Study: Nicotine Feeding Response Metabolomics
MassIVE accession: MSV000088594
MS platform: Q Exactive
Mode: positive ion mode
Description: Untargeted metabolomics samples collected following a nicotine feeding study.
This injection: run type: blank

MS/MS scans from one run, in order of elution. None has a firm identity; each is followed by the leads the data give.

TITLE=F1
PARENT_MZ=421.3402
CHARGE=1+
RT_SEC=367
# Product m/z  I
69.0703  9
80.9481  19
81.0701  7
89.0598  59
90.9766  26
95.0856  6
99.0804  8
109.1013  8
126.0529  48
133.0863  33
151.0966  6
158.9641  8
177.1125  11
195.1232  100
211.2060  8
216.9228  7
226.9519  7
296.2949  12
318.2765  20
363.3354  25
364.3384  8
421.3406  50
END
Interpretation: [M+Na]+ of C23H46N2O3; probably pendecamaine, CCCCCCCCCCCCCCCC(=O)NCCC[N+](C)(C)CC(=O)[O-] or a near isomer. Class: Carboxylic acids and derivatives. This ion alone may not settle the call. Estimated probability 0.75.
Assigned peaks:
69.0703 C5H9+
81.0701 C6H9+
95.0856 C7H11+
99.0804 C6H11O+
109.1013 C8H13+
126.0529 C4H9NNaO2+
211.2060 C14H27O+
296.2949 C19H38NO+
318.2765 C19H37NNaO+
363.3354 C21H44N2NaO+ loss of C2H2O2
421.3406 C23H46N2NaO3+ (precursor)

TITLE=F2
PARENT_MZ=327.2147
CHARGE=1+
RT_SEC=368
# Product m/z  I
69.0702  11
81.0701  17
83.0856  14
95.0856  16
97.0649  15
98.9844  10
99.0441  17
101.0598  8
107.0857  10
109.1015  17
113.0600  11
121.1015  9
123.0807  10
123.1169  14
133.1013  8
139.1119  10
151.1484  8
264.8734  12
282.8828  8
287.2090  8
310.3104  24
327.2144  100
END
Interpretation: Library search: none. No confident formula. By mass alone: 151.1484 C11H19+, 133.1013 C10H13+, 123.1169 C9H15+, 121.1015 C9H13+, 113.0600 C6H9O2+, 109.1015 C8H13+, 107.0857 C8H11+, 101.0598 C5H9O2+, 99.0441 C5H7O2+, 97.0649 C6H9O+, 95.0856 C7H11+, 83.0856 C6H11+, 81.0701 C6H9+, 69.0702 C5H9+.

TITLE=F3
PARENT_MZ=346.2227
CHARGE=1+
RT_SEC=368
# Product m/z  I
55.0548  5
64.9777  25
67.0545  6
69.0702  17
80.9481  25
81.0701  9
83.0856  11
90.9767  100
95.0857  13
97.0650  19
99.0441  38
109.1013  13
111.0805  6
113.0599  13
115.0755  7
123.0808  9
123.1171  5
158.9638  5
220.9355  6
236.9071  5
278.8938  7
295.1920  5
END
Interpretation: Tentative composition C17H32NO6+. Some main peaks are unassigned, so the spectrum may be mixed.
